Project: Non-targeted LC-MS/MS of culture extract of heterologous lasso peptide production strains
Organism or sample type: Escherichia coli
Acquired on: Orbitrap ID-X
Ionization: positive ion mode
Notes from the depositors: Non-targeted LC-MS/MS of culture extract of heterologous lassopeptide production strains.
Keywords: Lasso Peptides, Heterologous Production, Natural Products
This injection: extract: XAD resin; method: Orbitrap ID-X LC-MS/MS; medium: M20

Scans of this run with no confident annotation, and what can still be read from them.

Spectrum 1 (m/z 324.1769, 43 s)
1. 60.0445,3
2. 68.0495,6 = C4H6N+
3. 84.0445,12 = C4H6NO+
4. 85.0285,5 = C4H5O2+
5. 102.0550,7 = C4H8NO2+
6. 110.0602,4
7. 115.0391,8 = C5H7O3+
8. 126.0551,3
9. 128.0708,2
10. 144.0657,15 = C6H10NO3+
11. 145.0974,12 = C6H13N2O2+
12. 146.0814,2
13. 162.0763,27 = C6H12NO4+
14. 163.1079,100 = C6H15N2O3+
15. 187.1081,3
16. 205.1188,5 = C8H17N2O4+
-> Likely formula C12H25N3O7 ([M+H]+, ion C12H26N3O7+). Likely class: Organooxygen compounds. Confidence 0.99.
Ranked candidates for C12H25N3O7 [M+H]+: 4-O-(6-Amino-6-deoxy-glucopyranosyl)-2-deoxy-streptamine, NCC1OC(OC2C(N)CC(N)C(O)C2O)C(O)C(O)C1O 27%; Paromamine, NC1CC(N)C(OC2OC(CO)C(O)C(O)C2N)C(O)C1O 21%; Tobramycin, fragment AB or degraded, NC1CC(N)C(OC2OC(CO)C(O)C(N)C2O)C(O)C1O 10%; not listed 42%

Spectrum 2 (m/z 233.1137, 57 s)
1. 56.0496,3
2. 58.0653,100 = C3H8N+
3. 84.0445,73 = C4H6NO+
4. 104.0707,21 = C4H10NO2+
5. 124.0759,2
6. 130.0501,10 = C5H8NO3+
7. 142.0866,4 = C7H12NO2+ loss of C2H5NO3
8. 170.0816,12 = C8H12NO3+ loss of CH5NO2
9. 216.0872,2
-> [M+H]+ of C9H16N2O5, probably gamma-Glutamyl-2-aminobutyric acid, CCC(NC(=O)CCC(N)C(=O)O)C(=O)O. Likely class: Carboxylic acids and derivatives. Confidence 0.83.
Ranked candidates for C9H16N2O5 [M+H]+: gamma-Glutamyl-2-aminobutyric acid, CCC(NC(=O)CCC(N)C(=O)O)C(=O)O 83%; not listed 17%

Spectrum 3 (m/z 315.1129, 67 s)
1. 70.9951,4 = C3H3S+
2. 81.0448,11 = C4H5N2+
3. 85.0649,2
4. 122.0714,100 = C6H8N3+
5. 123.0792,4
6. 131.0163,15 = C5H7O2S+
7. 137.0824,3
8. 138.0664,7 = C6H8N3O+
9. 139.0981,35 = C6H11N4+
10. 140.0820,5 = C6H10N3O+
11. 167.0931,11 = C7H11N4O+
12. 179.0517,3
13. 183.0592,2
14. 192.0594,5 = C9H10N3S+
15. 210.0701,26 = C9H12N3OS+
16. 220.0784,9
17. 251.0967,29 = C11H15N4OS+ loss of CH2O2 + H2O
18. 269.1075,5 = C11H17N4O2S+ loss of CH2O2
-> Tentative composition C12H19N4O4S+. Confidence 0.64.
Ranked candidates for C12H18N4O4S [M+H]+: CC(=C(CCO)S(=O)O)N(C=O)Cc1cnc(C)nc1N 12%; not listed 88%

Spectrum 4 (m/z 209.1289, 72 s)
1. 67.0542,3
2. 70.0650,65 = C4H8N+
3. 72.0807,3
4. 84.0443,8 = C4H6NO+
5. 84.0807,31 = C5H10N+
6. 87.0440,3
7. 91.0542,3
8. 98.0600,4 = C5H8NO+
9. 112.0757,3
10. 118.0652,18 = C8H8N+ loss of C3H9NO2
11. 125.0710,37 = C6H9N2O+ loss of C5H8O
12. 145.0762,22 = C9H9N2+ loss of C2H8O2
13. 146.0603,5 = C9H8NO+ loss of C2H9NO
14. 148.0395,18
15. 148.0760,2
16. 154.0739,6
17. 162.0554,11
18. 163.0869,5 = C9H11N2O+ loss of C2H6O
19. 173.0712,5
20. 181.1341,4
21. 191.0820,100
22. 209.1292,16 = precursor
-> Tentative composition C11H17N2O2+. Confidence 0.72.

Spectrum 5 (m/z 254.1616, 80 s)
1. 70.0649,100 = C4H8N+
2. 71.0683,6
3. 72.0805,4 = C4H10N+
4. 84.0805,9 = C5H10N+
5. 86.0961,5 = C5H12N+
6. 98.0598,15 = C5H8NO+
7. 99.0631,4
8. 110.0710,6 = C5H8N3+
9. 112.0868,11 = C5H10N3+
10. 115.0866,5 = C5H11N2O+
11. 124.1120,9 = C8H14N+
12. 125.0708,7 = C6H9N2O+
13. 126.0744,5
14. 157.1084,17 = C6H13N4O+ loss of C5H7NO
15. 168.1211,7
16. 169.1220,7
17. 169.1339,10 = C9H17N2O+ loss of C2H3N3O
18. 196.1161,23
19. 196.1352,6
20. 197.1185,86
21. 211.1557,4 = C10H19N4O+ loss of HNCO
22. 228.1824,11
-> [M+H]+ of C11H19N5O2; a weak lead is Verpacamide A, NC(N)=NCCCC1NC(=O)C2CCCN2C1=O or something close to it. Likely class: Carboxylic acids and derivatives. A better scan would help confirm this. Confidence 0.59.
Ranked candidates for C11H19N5O2 [M+H]+: Verpacamide A, NC(N)=NCCCC1NC(=O)C2CCCN2C1=O 59%; not listed 41%

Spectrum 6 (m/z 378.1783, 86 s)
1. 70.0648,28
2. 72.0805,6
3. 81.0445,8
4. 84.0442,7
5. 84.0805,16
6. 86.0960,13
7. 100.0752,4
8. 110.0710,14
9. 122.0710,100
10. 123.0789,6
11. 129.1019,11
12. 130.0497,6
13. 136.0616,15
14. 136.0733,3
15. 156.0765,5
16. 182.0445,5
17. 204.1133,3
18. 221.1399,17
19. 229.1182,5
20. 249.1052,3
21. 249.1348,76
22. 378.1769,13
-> Neutral losses: C5H7NO3 to 249.1348. Low-mass fragments fit 136.0616 C5H6N5+, 130.0497 C5H8NO3+, 129.1019 C6H13N2O+, 122.0710 C6H8N3+, 110.0710 C5H8N3+, 86.0960 C5H12N+, 84.0805 C5H10N+, 84.0442 C4H6NO+, 81.0445 C4H5N2+, 72.0805 C4H10N+, 70.0648 C4H8N+. Possible markers: 84.0805 (lysine or pipecolate immonium), 70.0648 (proline immonium). Formula candidates: C17H24N5O5+, score 0.33.

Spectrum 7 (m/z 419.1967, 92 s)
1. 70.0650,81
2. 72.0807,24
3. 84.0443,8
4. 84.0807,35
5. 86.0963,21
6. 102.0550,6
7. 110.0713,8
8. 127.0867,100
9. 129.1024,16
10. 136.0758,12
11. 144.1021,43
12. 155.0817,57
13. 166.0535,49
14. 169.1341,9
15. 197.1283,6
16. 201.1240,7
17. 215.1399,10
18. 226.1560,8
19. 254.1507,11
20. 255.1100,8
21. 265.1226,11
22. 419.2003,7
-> Low-mass fragments fit 169.1341 C9H17N2O+, 155.0817 C7H11N2O2+, 144.1021 C7H14NO2+, 136.0758 C8H10NO+, 129.1024 C6H13N2O+, 127.0867 C6H11N2O+, 110.0713 C5H8N3+, 102.0550 C4H8NO2+, 86.0963 C5H12N+, 84.0807 C5H10N+, 84.0443 C4H6NO+, 72.0807 C4H10N+, 70.0650 C4H8N+. Possible markers: 86.0963 (leucine or isoleucine immonium), 84.0807 (lysine or pipecolate immonium), 70.0650 (proline immonium). Formula candidates: C17H31N4O6S+, score 0.24.

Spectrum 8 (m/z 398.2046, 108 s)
1. 70.0649,94 = C4H8N+
2. 72.0806,18 = C4H10N+
3. 84.0442,10 = C4H6NO+
4. 84.0806,100 = C5H10N+
5. 86.0962,21 = C5H12N+
6. 87.0551,4 = C3H7N2O+
7. 110.0711,37 = C5H8N3+
8. 129.1022,17 = C6H13N2O+
9. 133.0608,11 = C4H9N2O3+
10. 136.0757,8 = C8H10NO+
11. 147.0587,10
12. 153.1387,66 = C9H17N2+
13. 156.0769,21 = C6H10N3O2+
14. 169.0975,5 = C8H13N2O2+
15. 169.1341,5 = C9H17N2O+
16. 181.1339,30 = C10H17N2O+
17. 185.0559,7 = C7H9N2O4+
18. 202.0826,7 = C7H12N3O4+
19. 209.1291,25 = C11H17N2O2+
20. 266.1509,13 = C13H20N3O3+
21. 268.0797,8
22. 398.2074,6 = precursor
-> [M+H]+ of C17H27N5O6; a weak lead is CC(NC(=O)C1CCCN1C(=O)CN)C(=O)NCC(=O)N1CCCC1C(=O)O or something close to it. Likely class: Polypeptides. A better scan would help confirm this. Confidence 0.70.
Ranked candidates for C17H27N5O6 [M+H]+: CC(NC(=O)C1CCCN1C(=O)CN)C(=O)NCC(=O)N1CCCC1C(=O)O 70%; not listed 30%

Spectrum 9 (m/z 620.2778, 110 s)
1. 84.0443,57 = C4H6NO+
2. 86.0599,21 = C4H8NO+
3. 86.0962,62 = C5H12N+
4. 102.0549,41 = C4H8NO2+
5. 120.0807,100 = C8H10N+
6. 130.0499,31 = C5H8NO3+
7. 138.0551,25 = C7H8NO2+
8. 148.0605,57 = C5H10NO4+
9. 165.1025,34 = C9H13N2O+
10. 183.0767,40 = C8H11N2O3+
11. 187.1442,22 = C9H19N2O2+
12. 197.1289,47 = C10H17N2O2+
13. 198.1318,24
14. 203.1031,27 = C8H15N2O4+
15. 213.0880,24 = C9H13N2O4+
16. 231.0980,26 = C9H15N2O5+
17. 241.0827,48 = C10H13N2O5+
18. 242.0851,35
19. 259.0937,60
20. 260.0962,32
21. 276.1360,31 = C16H20O4+•
22. 327.1753,33
-> Likely formula C25H41N5O13 ([M+H]+, ion C25H42N5O13+). Likely class: Polypeptides. A better scan would help confirm this. Confidence 0.91.
Ranked candidates for C25H41N5O13 [M+H]+: CC(C)CC(N)C(=O)NC(C(=O)NC(CCC(=O)O)C(=O)NC(CCC(=O)O)C(=O)NC(CCC(=O)O)C(=O)O)C(C)O (in silico) 8%; CCC(C)C(N)C(=O)NC(C(=O)NC(CCC(=O)O)C(=O)NC(CCC(=O)O)C(=O)NC(CCC(=O)O)C(=O)O)C(C)O (in silico) 4%; not listed 88%

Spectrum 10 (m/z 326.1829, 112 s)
1. 70.0649,100 = C4H8N+
2. 72.0806,14 = C4H10N+
3. 74.0599,6 = C3H8NO+
4. 84.0442,13 = C4H6NO+
5. 84.0806,25 = C5H10N+
6. 86.0962,24 = C5H12N+
7. 110.0711,53 = C5H8N3+
8. 116.0704,5 = C5H10NO2+
9. 120.0806,10 = C8H10N+
10. 125.0708,6 = C6H9N2O+
11. 129.1021,15 = C6H13N2O+
12. 143.0027,5
13. 155.9742,5
14. 156.0768,26 = C6H10N3O2+
15. 159.0762,9 = C6H11N2O3+
16. 167.1181,7 = C9H15N2O+
17. 175.1190,7 = C6H15N4O2+
18. 195.1129,64 = C10H15N2O2+
19. 208.0296,10
20. 226.0041,8
21. 238.1188,6 = C11H16N3O3+ loss of C3H8N2O
22. 326.1832,7 = precursor
-> Tentative composition C14H24N5O4+. Confidence 0.51.

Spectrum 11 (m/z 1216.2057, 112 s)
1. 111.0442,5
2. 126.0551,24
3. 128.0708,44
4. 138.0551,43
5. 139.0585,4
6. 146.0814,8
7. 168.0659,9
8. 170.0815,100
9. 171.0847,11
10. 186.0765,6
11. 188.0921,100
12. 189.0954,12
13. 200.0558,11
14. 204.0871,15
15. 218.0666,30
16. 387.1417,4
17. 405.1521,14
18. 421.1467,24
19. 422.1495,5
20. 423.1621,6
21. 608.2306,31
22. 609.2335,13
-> Low-mass fragments fit 170.0815 C8H12NO3+, 168.0659 C8H10NO3+, 146.0814 C6H12NO3+, 138.0551 C7H8NO2+, 128.0708 C6H10NO2+, 126.0551 C6H8NO2+.

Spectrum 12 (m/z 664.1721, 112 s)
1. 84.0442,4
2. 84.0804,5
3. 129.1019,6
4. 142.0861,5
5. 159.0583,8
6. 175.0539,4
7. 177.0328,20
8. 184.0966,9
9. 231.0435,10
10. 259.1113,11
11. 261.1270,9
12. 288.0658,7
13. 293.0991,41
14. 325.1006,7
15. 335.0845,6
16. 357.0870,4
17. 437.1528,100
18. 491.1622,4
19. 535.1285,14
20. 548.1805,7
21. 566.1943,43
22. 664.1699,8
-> Neutral losses: H3PO4 to 566.1943, C5H7NO3 to 535.1285. Low-mass fragments fit 142.0861 C7H12NO2+, 84.0804 C5H10N+.

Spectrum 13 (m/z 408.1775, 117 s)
1. 70.0651,100 = C4H8N+
2. 136.0758,30 = C8H10NO+
3. 147.0443,3
4. 148.0605,5 = C5H10NO4+
5. 233.1290,11 = C13H17N2O2+
6. 245.1136,83 = C10H17N2O5+
7. 261.1239,5 = C14H17N2O3+
8. 408.1772,3 = precursor
-> Likely Tyr-Pro-Glu, NC(Cc1ccc(O)cc1)C(=O)N1CCCC1C(=O)NC(CCC(=O)O)C(=O)O or a close isomer (C19H25N3O7, [M+H]+). Likely class: Polypeptides. Confidence 0.77.
Ranked candidates for C19H25N3O7 [M+H]+: Tyr-Pro-Glu, NC(Cc1ccc(O)cc1)C(=O)N1CCCC1C(=O)NC(CCC(=O)O)C(=O)O 77%; not listed 23%

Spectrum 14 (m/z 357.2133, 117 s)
1. 70.0651,100 = C4H8N+
2. 84.0444,5 = C4H6NO+
3. 84.0808,7 = C5H10N+
4. 86.0965,15 = C5H12N+
5. 98.0601,3
6. 101.0710,2
7. 129.1024,7 = C6H13N2O+
8. 130.0500,21 = C5H8NO3+
9. 130.0864,3
10. 147.0765,38 = C5H11N2O3+
11. 147.1129,4 = C6H15N2O2+
12. 183.1496,16 = C10H19N2O+
13. 211.1444,6 = C11H19N2O2+
14. 227.1030,7 = C10H15N2O4+
15. 244.1296,63 = C10H18N3O4+
-> [M+H]+ of C16H28N4O5; a weak lead is Ile-Pro-Gln, CCC(C)C(N)C(=O)N1CCCC1C(=O)NC(CCC(N)=O)C(=O)O or something close to it. Confidence 0.53.
Ranked candidates for C16H28N4O5 [M+H]+: Leu-Pro-Gln, CC(C)CC(N)C(=O)N1CCCC1C(=O)NC(CCC(N)=O)C(=O)O 24%; Ile-Pro-Gln, CCC(C)C(N)C(=O)N1CCCC1C(=O)NC(CCC(N)=O)C(=O)O 15%; not listed 61%

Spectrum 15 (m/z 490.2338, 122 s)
1. 70.0649,100 = C4H8N+
2. 72.0806,15 = C4H10N+
3. 84.0442,7 = C4H6NO+
4. 84.0806,18 = C5H10N+
5. 86.0598,6 = C4H8NO+
6. 86.0962,23 = C5H12N+
7. 110.0711,8 = C5H8N3+
8. 111.0439,7 = C6H7O2+
9. 115.0863,6 = C5H11N2O+
10. 129.1021,26 = C6H13N2O+
11. 166.0532,29 = C5H12NO3S+
12. 167.0818,8 = C8H11N2O2+
13. 173.1286,8 = C8H17N2O2+
14. 175.1192,13 = C6H15N4O2+
15. 184.1080,10 = C8H14N3O2+
16. 200.1394,13 = C9H18N3O2+
17. 212.1033,63 = C9H14N3O3+
18. 215.1395,6 = C10H19N2O3+
19. 245.0962,5
20. 279.1382,26
21. 290.1467,10 = C10H20N5O5+
22. 325.1879,12 = C15H25N4O4+
-> Tentative composition C20H36N5O7S+. Confidence 0.53.

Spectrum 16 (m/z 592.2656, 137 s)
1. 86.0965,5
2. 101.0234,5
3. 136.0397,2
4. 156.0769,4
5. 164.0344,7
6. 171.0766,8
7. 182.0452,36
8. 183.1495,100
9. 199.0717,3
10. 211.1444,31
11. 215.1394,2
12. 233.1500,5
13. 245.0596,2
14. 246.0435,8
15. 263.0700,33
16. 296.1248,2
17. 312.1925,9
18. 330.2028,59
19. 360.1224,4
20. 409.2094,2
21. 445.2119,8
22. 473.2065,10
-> Low-mass fragments fit 171.0766 C7H11N2O3+, 101.0234 C4H5O3+.

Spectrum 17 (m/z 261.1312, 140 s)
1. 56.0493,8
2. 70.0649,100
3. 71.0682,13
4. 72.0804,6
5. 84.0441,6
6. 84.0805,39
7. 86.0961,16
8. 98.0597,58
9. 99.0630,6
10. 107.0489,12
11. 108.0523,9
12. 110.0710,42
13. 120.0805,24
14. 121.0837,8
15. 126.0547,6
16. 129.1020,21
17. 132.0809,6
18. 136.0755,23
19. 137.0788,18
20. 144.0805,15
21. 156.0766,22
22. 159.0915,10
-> Low-mass fragments fit 156.0766 C6H10N3O2+, 136.0755 C8H10NO+, 132.0809 C9H10N+, 129.1020 C6H13N2O+, 126.0547 C6H8NO2+, 120.0805 C8H10N+, 110.0710 C5H8N3+, 107.0489 C7H7O+, 98.0597 C5H8NO+, 86.0961 C5H12N+, 84.0805 C5H10N+, 84.0441 C4H6NO+, 72.0804 C4H10N+, 70.0649 C4H8N+, 56.0493 C3H6N+. Possible markers: 136.0755 (tyrosine immonium), 120.0805 (phenylalanine immonium), 110.0710 (histidine immonium). Formula candidates: C8H17N6O4+, score 0.28.

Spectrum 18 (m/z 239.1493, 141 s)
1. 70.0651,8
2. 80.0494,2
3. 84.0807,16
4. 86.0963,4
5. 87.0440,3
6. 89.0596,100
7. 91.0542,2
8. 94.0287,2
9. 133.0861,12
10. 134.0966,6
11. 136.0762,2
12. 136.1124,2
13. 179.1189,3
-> Low-mass fragments fit 134.0966 C9H12N+, 89.0596 C4H9O2+, 84.0807 C5H10N+, 70.0651 C4H8N+. Possible markers: 89.0596 (polyethylene glycol unit), 84.0807 (lysine or pipecolate immonium).

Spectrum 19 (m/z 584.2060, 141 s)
1. 84.0805,7 = C5H10N+
2. 86.0597,9 = C4H8NO+
3. 86.0961,8 = C5H12N+
4. 110.0710,13 = C5H8N3+
5. 129.1019,11 = C6H13N2O+
6. 147.0583,34 = C5H11N2OS+
7. 149.0741,10 = C5H13N2OS+
8. 156.0764,7 = C6H10N3O2+
9. 177.0327,9
10. 181.0461,9
11. 221.0671,7
12. 231.0436,21
13. 253.1292,8
14. 286.1405,7
15. 288.0660,6
16. 300.1196,6
17. 325.1001,100
18. 379.1118,6
19. 414.1996,7
20. 436.1323,7
21. 437.1533,9 = C16H29N4O6S2+
22. 454.1430,16 = C15H28N5O7S2+
-> Likely formula C21H37N5O10S2 ([M+H]+, ion C21H38N5O10S2+). A better scan would help confirm this. Confidence 0.85.
Ranked candidates for C21H37N5O10S2 [M+H]+: CC(C)(CO)C(O)C(=O)NCCC(=O)NCCSSCC(NC(=O)CCC(N)C(=O)O)C(=O)NCC(=O)O (in silico) 16%; not listed 84%

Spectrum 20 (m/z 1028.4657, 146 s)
1. 109.0284,10 = C6H5O2+
2. 110.0600,11 = C6H8NO+
3. 111.0440,8 = C6H7O2+
4. 126.0550,32 = C6H8NO2+
5. 128.0707,50 = C6H10NO2+
6. 138.0550,34 = C7H8NO2+
7. 146.0812,12 = C6H12NO3+
8. 150.0551,14 = C8H8NO2+
9. 168.0658,16 = C8H10NO3+
10. 170.0815,100 = C8H12NO3+
11. 171.0845,13
12. 188.0921,87 = C8H14NO4+
13. 189.0954,15
14. 200.0556,10 = C8H10NO5+
15. 210.0767,17
16. 218.0666,21
17. 230.1140,7 = C9H16N3O4+
18. 405.1513,8
19. 608.2325,8
20. 650.2402,8
21. 799.3580,12
22. 1028.4674,18 = precursor
-> Tentative composition C46H66N11O16+. This ion alone may not settle the call. Confidence 0.59.

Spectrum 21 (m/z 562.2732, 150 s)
1. 86.0964,9 = C5H12N+
2. 101.0233,6 = C4H5O3+
3. 136.0394,3
4. 164.0343,6 = C8H6NO3+
5. 171.0766,12 = C7H11N2O3+
6. 182.0450,38 = C8H8NO4+
7. 183.1494,100 = C10H19N2O+
8. 197.1285,2
9. 199.0716,4
10. 203.1028,10 = C8H15N2O4+
11. 203.1391,8 = C9H19N2O3+
12. 211.1443,33 = C11H19N2O2+
13. 221.0595,3
14. 245.0592,2
15. 246.0434,10
16. 263.0699,37 = C17H11O3+
17. 296.1244,3
18. 300.1922,86 = C14H26N3O4+
19. 356.1276,3
20. 360.1224,4
21. 445.2117,8
22. 473.2061,9
-> Likely formula C23H39N5O11 ([M+H]+, ion C23H40N5O11+). Likely class: Carboxylic acids and derivatives. A better scan would help confirm this. Confidence 0.87.

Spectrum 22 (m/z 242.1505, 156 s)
1. 56.0494,4 = C3H6N+
2. 69.0698,3
3. 70.0650,76 = C4H8N+
4. 71.0684,6
5. 84.0443,57 = C4H6NO+
6. 84.0807,22 = C5H10N+
7. 86.0963,100 = C5H12N+
8. 112.0872,2
9. 113.0709,2
10. 120.0810,2
11. 129.0660,6 = C5H9N2O2+
12. 129.1024,9 = C6H13N2O+
13. 141.0663,3
14. 197.1290,15 = C10H17N2O2+ loss of CH3NO
15. 225.1243,4 = C11H17N2O3+ loss of NH3
-> [M+H]+ of C11H19N3O3; a weak lead is CC(C)CC1NC(=O)C(CCC(N)=O)NC1=O or something close to it. Likely class: Carboxylic acids and derivatives. Confidence 0.59.
Ranked candidates for C11H19N3O3 [M+H]+: CC(C)CC1NC(=O)C(CCC(N)=O)NC1=O 59%; not listed 41%
